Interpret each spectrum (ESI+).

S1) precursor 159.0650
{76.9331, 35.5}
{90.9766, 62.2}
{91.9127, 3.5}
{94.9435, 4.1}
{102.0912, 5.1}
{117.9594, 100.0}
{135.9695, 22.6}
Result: Likely inorganic or metal-containing ion. Estimated probability 0.80. It comes off at 7.8 min.

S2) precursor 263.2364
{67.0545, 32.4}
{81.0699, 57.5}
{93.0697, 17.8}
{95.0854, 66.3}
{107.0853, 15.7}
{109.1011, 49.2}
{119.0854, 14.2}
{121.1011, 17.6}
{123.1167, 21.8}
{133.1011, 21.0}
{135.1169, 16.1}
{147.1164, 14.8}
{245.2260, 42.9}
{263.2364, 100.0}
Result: Mass differences fit H2O to 245.2260. The ion is C18H31O+. Likely class: Fatty Acyls. Estimated probability 1.00. It comes off at 7.9 min.

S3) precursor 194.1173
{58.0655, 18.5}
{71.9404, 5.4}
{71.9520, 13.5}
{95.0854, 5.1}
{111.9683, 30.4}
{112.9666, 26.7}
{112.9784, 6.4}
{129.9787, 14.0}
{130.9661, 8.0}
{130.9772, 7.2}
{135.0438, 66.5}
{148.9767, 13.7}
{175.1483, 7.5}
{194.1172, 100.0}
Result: Mass differences fit C3H9N to 135.0438. C11H16NO2+; most likely C11H16NO2 as [M]+. No structure assigned. It comes off at 7.9 min.

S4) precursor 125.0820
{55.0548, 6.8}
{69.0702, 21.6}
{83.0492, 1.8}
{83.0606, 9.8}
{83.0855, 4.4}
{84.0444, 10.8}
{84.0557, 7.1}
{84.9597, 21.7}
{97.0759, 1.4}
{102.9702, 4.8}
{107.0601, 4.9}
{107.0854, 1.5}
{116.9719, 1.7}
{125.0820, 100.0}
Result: Best ion formula, uncertain: C5H9N4+. It comes off at 7.9 min.

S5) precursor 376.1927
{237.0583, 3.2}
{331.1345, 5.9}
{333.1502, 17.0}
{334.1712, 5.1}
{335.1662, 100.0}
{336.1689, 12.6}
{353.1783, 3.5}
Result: Ranked ion formulas (unconfirmed): C21H30NO3S+, score 0.13. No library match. It comes off at 7.9 min.

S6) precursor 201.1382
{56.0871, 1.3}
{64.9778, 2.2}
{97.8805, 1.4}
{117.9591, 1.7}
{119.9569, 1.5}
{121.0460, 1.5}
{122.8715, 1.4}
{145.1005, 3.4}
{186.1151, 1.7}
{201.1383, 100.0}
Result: C13H17N2+; most likely C13H16N2 as [M+H]+. No structure assigned. It comes off at 7.9 min.

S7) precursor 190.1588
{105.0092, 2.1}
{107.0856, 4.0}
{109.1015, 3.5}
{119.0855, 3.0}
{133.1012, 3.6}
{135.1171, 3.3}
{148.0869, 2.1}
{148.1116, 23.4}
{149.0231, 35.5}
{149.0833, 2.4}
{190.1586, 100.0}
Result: Mass differences fit C3H6 to 148.1116. The ion is C13H20N+. It comes off at 7.9 min.

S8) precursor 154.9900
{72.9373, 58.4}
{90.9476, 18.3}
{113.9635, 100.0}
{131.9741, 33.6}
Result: Likely inorganic or metal-containing ion. Estimated probability 0.80. It comes off at 8.0 min.

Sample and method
Sample origin: Rattus
Instrument: Q Exactive
Preparation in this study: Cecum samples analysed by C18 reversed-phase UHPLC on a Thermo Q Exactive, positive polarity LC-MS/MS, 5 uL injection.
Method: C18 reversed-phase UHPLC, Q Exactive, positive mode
Material: cecum
Title: SEED - Rat Cecum
